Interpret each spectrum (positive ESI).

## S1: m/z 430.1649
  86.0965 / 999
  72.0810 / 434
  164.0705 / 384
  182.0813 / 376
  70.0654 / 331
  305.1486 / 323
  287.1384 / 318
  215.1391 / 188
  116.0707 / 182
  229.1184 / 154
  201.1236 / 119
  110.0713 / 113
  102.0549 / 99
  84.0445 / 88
Low-mass fragments fit 86.0965 C5H12N+, 72.0810 C4H10N+, 70.0654 C4H8N+. Tentative formulas, best first: C18H28N3O7S+, score 0.15. tR 1.9 min.

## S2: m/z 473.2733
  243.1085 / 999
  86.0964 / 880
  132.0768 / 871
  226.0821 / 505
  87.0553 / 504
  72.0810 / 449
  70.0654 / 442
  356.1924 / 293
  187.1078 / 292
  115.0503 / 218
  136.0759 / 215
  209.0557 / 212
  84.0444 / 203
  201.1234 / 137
Ion formula probably C20H37N6O7+. A better scan would help confirm this. tR 1.9 min.

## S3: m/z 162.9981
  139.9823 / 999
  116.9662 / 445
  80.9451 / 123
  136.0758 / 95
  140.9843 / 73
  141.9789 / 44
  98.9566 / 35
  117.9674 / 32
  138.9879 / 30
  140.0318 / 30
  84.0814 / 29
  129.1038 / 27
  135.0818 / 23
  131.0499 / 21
Likely inorganic or metal-containing ion. tR 1.9 min.

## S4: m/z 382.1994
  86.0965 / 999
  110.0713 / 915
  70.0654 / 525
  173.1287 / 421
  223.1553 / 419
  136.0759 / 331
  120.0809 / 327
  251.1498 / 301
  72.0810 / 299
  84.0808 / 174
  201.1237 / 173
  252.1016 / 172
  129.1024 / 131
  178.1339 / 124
Tentatively Ile-Ser-Tyr, CCC(C)C(N)C(=O)NC(CO)C(=O)NC(Cc1ccc(O)cc1)C(=O)O or a related isomer (C18H27N3O6, [M+H]+). Likely class: Polypeptides. tR 1.9 min.
Ranked candidates for C18H27N3O6 [M+H]+: Ile-Ser-Tyr, CCC(C)C(N)C(=O)NC(CO)C(=O)NC(Cc1ccc(O)cc1)C(=O)O 0.14; Leu-Ser-Tyr, CC(C)CC(N)C(=O)NC(CO)C(=O)NC(Cc1ccc(O)cc1)C(=O)O 0.04; none of these 0.82

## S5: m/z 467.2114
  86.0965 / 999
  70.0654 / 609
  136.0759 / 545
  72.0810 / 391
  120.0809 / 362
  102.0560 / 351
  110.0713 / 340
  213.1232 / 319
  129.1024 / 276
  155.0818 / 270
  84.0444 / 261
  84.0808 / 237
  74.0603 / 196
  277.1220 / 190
C19H32N4NaO8+; most likely C19H32N4O8 as [M+Na]+. No structure assigned. This ion alone may not settle the call. tR 1.9 min.

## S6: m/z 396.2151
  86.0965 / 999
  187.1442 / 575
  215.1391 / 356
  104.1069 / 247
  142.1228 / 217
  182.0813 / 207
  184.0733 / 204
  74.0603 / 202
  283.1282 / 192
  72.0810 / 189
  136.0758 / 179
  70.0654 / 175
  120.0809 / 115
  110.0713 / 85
C19H30N3O6+; most likely C19H29N3O6 as [M+H]+. No structure assigned. Likely class: Polypeptides. tR 1.9 min.
Ranked candidates for C19H29N3O6 [M+H]+: Thr-Leu-Tyr, CC(C)CC(NC(=O)C(N)C(C)O)C(=O)NC(Cc1ccc(O)cc1)C(=O)O 0.27; Thr-Ile-Tyr, CCC(C)C(NC(=O)C(N)C(C)O)C(=O)NC(Cc1ccc(O)cc1)C(=O)O 0.11; none of these 0.62

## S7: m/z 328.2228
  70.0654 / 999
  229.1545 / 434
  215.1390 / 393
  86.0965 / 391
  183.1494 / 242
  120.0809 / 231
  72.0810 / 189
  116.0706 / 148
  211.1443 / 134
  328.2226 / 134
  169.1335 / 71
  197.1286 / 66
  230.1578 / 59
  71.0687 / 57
Main product ions: 229.1545 C11H21N2O3+, 70.0654 C4H8N+. Tentatively CCC(C)C(NC(=O)C1CCCN1C(=O)C(N)C(C)C)C(=O)O or a related isomer (C16H29N3O4, [M+H]+). tR 1.9 min.
Ranked candidates for C16H29N3O4 [M+H]+: Ile-Pro-Val, CCC(C)C(N)C(=O)N1CCCC1C(=O)NC(C(=O)O)C(C)C 0.28; Leu-Pro-Val, CC(C)CC(N)C(=O)N1CCCC1C(=O)NC(C(=O)O)C(C)C 0.10; CCC(C)C(NC(=O)C1CCCN1C(=O)C(N)C(C)C)C(=O)O 0.03; none of these 0.59

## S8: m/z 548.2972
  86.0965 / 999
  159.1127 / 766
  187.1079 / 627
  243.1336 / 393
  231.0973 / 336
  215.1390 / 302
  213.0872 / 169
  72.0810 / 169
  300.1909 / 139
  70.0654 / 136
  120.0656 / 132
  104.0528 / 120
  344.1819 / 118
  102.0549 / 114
Low-mass fragments fit 86.0965 C5H12N+, 72.0810 C4H10N+, 70.0654 C4H8N+. Tentative formulas, best first: C28H42N3O8+, score 0.37. tR 1.9 min.

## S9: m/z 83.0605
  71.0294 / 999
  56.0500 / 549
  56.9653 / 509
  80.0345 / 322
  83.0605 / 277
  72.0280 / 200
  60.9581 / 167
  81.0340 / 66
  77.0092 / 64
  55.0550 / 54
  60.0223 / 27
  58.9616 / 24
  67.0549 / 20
Neutral losses: HCN to 56.0500. The ion is C4H7N2+. A better scan would help confirm this. Much of the strong signal is not assigned to this ion. tR 1.9 min.

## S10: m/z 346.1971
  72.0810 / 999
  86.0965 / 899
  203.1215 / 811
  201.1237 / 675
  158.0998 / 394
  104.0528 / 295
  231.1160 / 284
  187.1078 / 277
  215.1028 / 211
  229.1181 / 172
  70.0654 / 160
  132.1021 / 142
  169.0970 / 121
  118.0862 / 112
Assigned ions: 201.1237 C9H17N2O3+, 187.1078 C8H15N2O3+, 86.0965 C5H12N+, 72.0810 C4H10N+. Tentatively Leu-Asp-Val, CC(C)CC(N)C(=O)NC(CC(=O)O)C(=O)NC(C(=O)O)C(C)C or a related isomer (C15H27N3O6, [M+H]+). tR 2.0 min.

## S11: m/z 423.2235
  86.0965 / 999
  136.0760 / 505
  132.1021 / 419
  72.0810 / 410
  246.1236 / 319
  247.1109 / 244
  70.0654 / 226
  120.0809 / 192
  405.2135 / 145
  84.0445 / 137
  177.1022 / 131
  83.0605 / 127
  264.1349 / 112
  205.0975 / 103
Neutral losses: H2O to 405.2135. Main product ions: 136.0760 C8H10NO+, 132.1021 C6H14NO2+, 86.0965 C5H12N+, 72.0810 C4H10N+. Tentatively Gln-Tyr-Ile, CCC(C)C(NC(=O)C(Cc1ccc(O)cc1)NC(=O)C(N)CCC(N)=O)C(=O)O or a related isomer (C20H30N4O6, [M+H]+). Likely class: Polypeptides. tR 2.0 min.
Ranked candidates for C20H30N4O6 [M+H]+: Gln-Tyr-Leu, CC(C)CC(NC(=O)C(Cc1ccc(O)cc1)NC(=O)C(N)CCC(N)=O)C(=O)O 0.17; Gln-Tyr-Ile, CCC(C)C(NC(=O)C(Cc1ccc(O)cc1)NC(=O)C(N)CCC(N)=O)C(=O)O 0.14; none of these 0.69

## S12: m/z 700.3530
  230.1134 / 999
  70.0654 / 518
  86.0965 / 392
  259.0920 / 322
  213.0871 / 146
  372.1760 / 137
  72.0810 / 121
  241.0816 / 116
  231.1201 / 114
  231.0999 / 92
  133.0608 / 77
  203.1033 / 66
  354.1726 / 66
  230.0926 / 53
C30H50N7O12+; most likely C30H49N7O12 as [M+H]+. No structure assigned. Likely class: Carboxylic acids and derivatives. A better scan would help confirm this. tR 2.0 min.
Ranked candidates for C30H49N7O12 [M+H]+: CCC(C)C(NC(=O)C(CCC(=O)O)NC(=O)C(N)CCC(=O)O)C(=O)NC(C(=O)N1CCCC1C(=O)NC(CC(N)=O)C(=O)O)C(C)C 0.43; none of these 0.57

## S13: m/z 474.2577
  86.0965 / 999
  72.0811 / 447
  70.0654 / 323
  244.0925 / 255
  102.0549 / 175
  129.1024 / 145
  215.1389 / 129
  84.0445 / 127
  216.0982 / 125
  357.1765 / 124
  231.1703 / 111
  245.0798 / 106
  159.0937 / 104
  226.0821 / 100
C20H36N5O8+; most likely C20H35N5O8 as [M+H]+. No structure assigned. A better scan would help confirm this. tR 2.0 min.

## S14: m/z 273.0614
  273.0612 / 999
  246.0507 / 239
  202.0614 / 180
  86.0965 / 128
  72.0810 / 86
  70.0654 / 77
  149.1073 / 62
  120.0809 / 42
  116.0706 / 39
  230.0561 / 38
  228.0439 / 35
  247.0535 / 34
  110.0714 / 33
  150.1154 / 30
Neutral losses: HCN to 246.0507, HNCO to 230.0561. Fragments: 246.0507 C11H8N3O4+, 230.0561 C11H8N3O3+, 202.0614 C10H8N3O2+. C12H9N4O4+; most likely C12H8N4O4 as [M+H]+. No structure assigned. tR 2.0 min.

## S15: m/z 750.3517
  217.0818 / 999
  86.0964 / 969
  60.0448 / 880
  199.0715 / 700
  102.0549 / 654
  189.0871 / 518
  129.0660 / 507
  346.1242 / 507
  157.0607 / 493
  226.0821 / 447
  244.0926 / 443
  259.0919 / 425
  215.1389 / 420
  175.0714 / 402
Fragments: 217.0818 C8H13N2O5+, 199.0715 C8H11N2O4+, 86.0964 C5H12N+, 60.0448 C2H6NO+. C30H52N7O15+; most likely C30H51N7O15 as [M+H]+. No structure assigned. Likely class: Carboxylic acids and derivatives. tR 2.1 min.
Ranked candidates for C30H51N7O15 [M+H]+: CC(C)CC(NC(=O)C(CCC(=O)O)NC(=O)C(CCC(=O)O)NC(=O)C(CO)NC(=O)C(CO)NC(=O)C(N)CO)C(=O)NC(C(=O)O)C(C)C (in silico) 0.11; none of these 0.89

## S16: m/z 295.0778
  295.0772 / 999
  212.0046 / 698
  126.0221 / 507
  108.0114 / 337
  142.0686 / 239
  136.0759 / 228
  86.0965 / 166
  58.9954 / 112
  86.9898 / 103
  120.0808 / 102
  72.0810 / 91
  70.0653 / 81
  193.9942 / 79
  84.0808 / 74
Assigned ions: 212.0046 C5H10NO4S2+, 126.0221 C2H8NO3S+, 108.0114 C2H6NO2S+. C10H19N2O4S2+; most likely C10H18N2O4S2 as [M+H]+. No structure assigned. Likely class: Carboxylic acids and derivatives. tR 2.1 min.
Ranked candidates for C10H18N2O4S2 [M+H]+: CCC(C)C1=NC(C(=O)NCCS(=O)(=O)O)CS1 0.48; none of these 0.52

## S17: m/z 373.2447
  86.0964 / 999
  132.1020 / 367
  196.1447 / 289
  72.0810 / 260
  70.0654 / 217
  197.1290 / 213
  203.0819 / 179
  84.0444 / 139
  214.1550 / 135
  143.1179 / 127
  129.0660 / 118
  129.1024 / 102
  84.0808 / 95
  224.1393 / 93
Peaks explained: 196.1447 C10H18N3O+, 132.1020 C6H14NO2+, 86.0964 C5H12N+, 72.0810 C4H10N+. Tentatively Gln-Leu-Ile, CCC(C)C(NC(=O)C(CC(C)C)NC(=O)C(N)CCC(N)=O)C(=O)O or a related isomer (C17H32N4O5, [M+H]+). tR 2.1 min.
Ranked candidates for C17H32N4O5 [M+H]+: Gln-Ile-Leu, CCC(C)C(NC(=O)C(N)CCC(N)=O)C(=O)NC(CC(C)C)C(=O)O 0.08; Gln-Leu-Ile, CCC(C)C(NC(=O)C(CC(C)C)NC(=O)C(N)CCC(N)=O)C(=O)O 0.05; Gln-Leu-Leu, CC(C)CC(NC(=O)C(CC(C)C)NC(=O)C(N)CCC(N)=O)C(=O)O 0.05; none of these 0.82

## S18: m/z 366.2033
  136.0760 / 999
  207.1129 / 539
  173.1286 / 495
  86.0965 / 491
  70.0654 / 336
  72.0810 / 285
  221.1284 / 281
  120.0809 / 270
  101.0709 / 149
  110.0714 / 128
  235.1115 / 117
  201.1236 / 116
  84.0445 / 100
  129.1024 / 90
Main product ions: 207.1129 C11H15N2O2+, 136.0760 C8H10NO+. Tentatively Ala-Tyr-Ile, CCC(C)C(NC(=O)C(Cc1ccc(O)cc1)NC(=O)C(C)N)C(=O)O or a related isomer (C18H27N3O5, [M+H]+). tR 2.1 min.

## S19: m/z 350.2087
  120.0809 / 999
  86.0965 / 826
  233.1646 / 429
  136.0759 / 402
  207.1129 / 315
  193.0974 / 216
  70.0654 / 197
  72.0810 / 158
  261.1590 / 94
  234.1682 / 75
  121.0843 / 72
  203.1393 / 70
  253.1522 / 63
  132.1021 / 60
Peaks explained: 233.1646 C14H21N2O+, 136.0759 C8H10NO+, 120.0809 C8H10N+, 86.0965 C5H12N+. Tentatively Phe-Ile-Ala, CCC(C)C(NC(=O)C(N)Cc1ccccc1)C(=O)NC(C)C(=O)O or a related isomer (C18H27N3O4, [M+H]+). tR 2.1 min.
Ranked candidates for C18H27N3O4 [M+H]+: Phe-Ile-Ala, CCC(C)C(NC(=O)C(N)Cc1ccccc1)C(=O)NC(C)C(=O)O 0.06; Leu-Phe-Ala, CC(C)CC(N)C(=O)NC(Cc1ccccc1)C(=O)NC(C)C(=O)O 0.06; Ile-Phe-Ala, CCC(C)C(N)C(=O)NC(Cc1ccccc1)C(=O)NC(C)C(=O)O 0.04; Phe-Ala-Ile, CCC(C)C(NC(=O)C(C)NC(=O)C(N)Cc1ccccc1)C(=O)O 0.03; none of these 0.81

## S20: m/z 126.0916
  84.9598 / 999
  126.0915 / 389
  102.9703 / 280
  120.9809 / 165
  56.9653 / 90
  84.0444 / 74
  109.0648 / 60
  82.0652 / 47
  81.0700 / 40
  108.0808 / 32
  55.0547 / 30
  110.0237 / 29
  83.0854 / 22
Assigned ions: 109.0648 C7H9O+, 84.0444 C4H6NO+, 82.0652 C5H8N+. The ion is C7H12NO+. Much of the strong signal is not assigned to this ion. tR 2.1 min.

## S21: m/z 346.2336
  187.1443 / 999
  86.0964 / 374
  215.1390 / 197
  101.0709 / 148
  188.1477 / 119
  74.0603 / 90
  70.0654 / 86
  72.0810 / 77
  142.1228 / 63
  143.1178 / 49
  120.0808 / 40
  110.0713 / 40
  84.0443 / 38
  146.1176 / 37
Fragments: 215.1390 C10H19N2O3+, 187.1443 C9H19N2O2+, 86.0964 C5H12N+. Tentatively Thr-Leu-Ile, CCC(C)C(NC(=O)C(CC(C)C)NC(=O)C(N)C(C)O)C(=O)O or a related isomer (C16H31N3O5, [M+H]+). Likely class: Polypeptides. tR 2.1 min.
Ranked candidates for C16H31N3O5 [M+H]+: Thr-Ile-Ile, CCC(C)C(NC(=O)C(NC(=O)C(N)C(C)O)C(C)CC)C(=O)O 0.13; Thr-Ile-Leu, CCC(C)C(NC(=O)C(N)C(C)O)C(=O)NC(CC(C)C)C(=O)O 0.07; Thr-Leu-Ile, CCC(C)C(NC(=O)C(CC(C)C)NC(=O)C(N)C(C)O)C(=O)O 0.05; none of these 0.75

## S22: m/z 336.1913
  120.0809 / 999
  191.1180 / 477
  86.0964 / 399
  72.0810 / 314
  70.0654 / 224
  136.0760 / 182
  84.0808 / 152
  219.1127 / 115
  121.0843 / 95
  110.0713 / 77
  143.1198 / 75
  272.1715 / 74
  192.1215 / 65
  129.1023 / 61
Fragment formulas: 191.1180 C11H15N2O+, 120.0809 C8H10N+. Tentatively Ala-Phe-Val, CC(N)C(=O)NC(Cc1ccccc1)C(=O)NC(C(=O)O)C(C)C or a related isomer (C17H25N3O4, [M+H]+). tR 2.1 min.

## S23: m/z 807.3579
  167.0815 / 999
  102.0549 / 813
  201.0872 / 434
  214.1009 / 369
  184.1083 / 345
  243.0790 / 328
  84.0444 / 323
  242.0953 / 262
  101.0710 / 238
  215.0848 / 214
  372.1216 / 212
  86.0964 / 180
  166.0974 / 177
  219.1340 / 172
Main product ions: 214.1009 C9H16N3OS+, 184.1083 C8H14N3O2+, 102.0549 C4H8NO2+, 84.0444 C4H6NO+. C32H55N8O14S+; most likely C32H54N8O14S as [M+H]+. No structure assigned. tR 2.1 min.

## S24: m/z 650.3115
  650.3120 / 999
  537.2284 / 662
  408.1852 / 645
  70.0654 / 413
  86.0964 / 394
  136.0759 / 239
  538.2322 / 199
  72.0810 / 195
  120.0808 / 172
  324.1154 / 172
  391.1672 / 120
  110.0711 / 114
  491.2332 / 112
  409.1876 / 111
C27H45N7NaO10+; most likely C27H45N7O10 as [M+Na]+. No structure assigned. This ion alone may not settle the call. tR 2.2 min.

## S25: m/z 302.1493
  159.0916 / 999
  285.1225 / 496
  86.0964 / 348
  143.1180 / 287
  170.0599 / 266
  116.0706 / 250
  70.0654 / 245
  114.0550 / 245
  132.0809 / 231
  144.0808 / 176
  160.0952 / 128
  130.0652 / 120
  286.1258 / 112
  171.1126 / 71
Neutral losses: NH3 to 285.1225. Main product ions: 285.1225 C16H17N2O3+, 159.0916 C10H11N2+, 143.1180 C7H15N2O+, 86.0964 C5H12N+. Likely trp-pro, NC(Cc1c[nH]c2ccccc12)C(=O)N1CCCC1C(=O)O or a close isomer (C16H19N3O3, [M+H]+). Likely class: Carboxylic acids and derivatives. tR 2.2 min.
Ranked candidates for C16H19N3O3 [M+H]+: trp-pro, NC(Cc1c[nH]c2ccccc12)C(=O)N1CCCC1C(=O)O 0.80; none of these 0.20

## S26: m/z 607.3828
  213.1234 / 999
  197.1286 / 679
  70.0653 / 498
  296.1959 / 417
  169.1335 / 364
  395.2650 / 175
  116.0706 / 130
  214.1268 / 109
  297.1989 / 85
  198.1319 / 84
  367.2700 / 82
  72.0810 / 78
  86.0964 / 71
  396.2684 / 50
Assigned ions: 213.1234 C10H17N2O3+, 197.1286 C10H17N2O2+, 70.0653 C4H8N+. Tentatively CC(C)C(NC(=O)C1CCCN1)C(=O)NC(C(=O)NC(C(=O)N1CCCC1C(=O)N1CCCC1C(=O)O)C(C)C)C(C)C or a related isomer (C30H50N6O7, [M+H]+). Likely class: Polypeptides. tR 2.3 min.
Ranked candidates for C30H50N6O7 [M+H]+: CC(C)C(NC(=O)C1CCCN1)C(=O)NC(C(=O)NC(C(=O)N1CCCC1C(=O)N1CCCC1C(=O)O)C(C)C)C(C)C 0.61; none of these 0.39

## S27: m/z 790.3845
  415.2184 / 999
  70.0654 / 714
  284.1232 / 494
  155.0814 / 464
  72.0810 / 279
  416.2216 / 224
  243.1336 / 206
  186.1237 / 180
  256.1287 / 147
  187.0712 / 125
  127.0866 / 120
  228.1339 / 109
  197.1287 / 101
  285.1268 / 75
Low-mass fragments fit 72.0810 C4H10N+, 70.0654 C4H8N+. tR 2.3 min.

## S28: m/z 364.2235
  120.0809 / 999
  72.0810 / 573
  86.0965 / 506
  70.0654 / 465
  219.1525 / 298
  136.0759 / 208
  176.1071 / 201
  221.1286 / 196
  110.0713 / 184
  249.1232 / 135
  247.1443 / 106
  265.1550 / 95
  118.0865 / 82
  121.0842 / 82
Main product ions: 176.1071 C11H14NO+, 136.0759 C8H10NO+, 120.0809 C8H10N+, 86.0965 C5H12N+, 72.0810 C4H10N+, 70.0654 C4H8N+. Tentatively Val-Phe-Val, CC(C)C(N)C(=O)NC(Cc1ccccc1)C(=O)NC(C(=O)O)C(C)C or a related isomer (C19H29N3O4, [M+H]+). tR 2.3 min.
Ranked candidates for C19H29N3O4 [M+H]+: Phe-Val-Val, CC(C)C(NC(=O)C(NC(=O)C(N)Cc1ccccc1)C(C)C)C(=O)O 0.06; Val-Phe-Val, CC(C)C(N)C(=O)NC(Cc1ccccc1)C(=O)NC(C(=O)O)C(C)C 0.04; none of these 0.90

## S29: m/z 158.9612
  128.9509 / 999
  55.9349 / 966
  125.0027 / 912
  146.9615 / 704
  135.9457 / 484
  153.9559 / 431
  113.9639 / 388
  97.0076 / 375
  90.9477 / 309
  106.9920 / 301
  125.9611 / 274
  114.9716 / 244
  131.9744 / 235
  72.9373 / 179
Likely inorganic or metal-containing ion. tR 2.3 min.

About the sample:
Organism: Mus musculus
MS platform: Q-Exactive
Preparation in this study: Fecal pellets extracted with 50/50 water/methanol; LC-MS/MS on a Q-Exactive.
Sample metadata: cage: 2; extract: 50/50 water/methanol; latitude and longitude as deposited: 32.84 N, 117.26 W; dose: 8 weeks; material: feces; setting: In chamber; time: collection 3; treatment: intermittent hypoxia (IHH); medium: high-fat diet; genotype: LDLR knockout
Data set: Mouse Fecal Metabolites
Tags: Mouse, Fecal, Feces
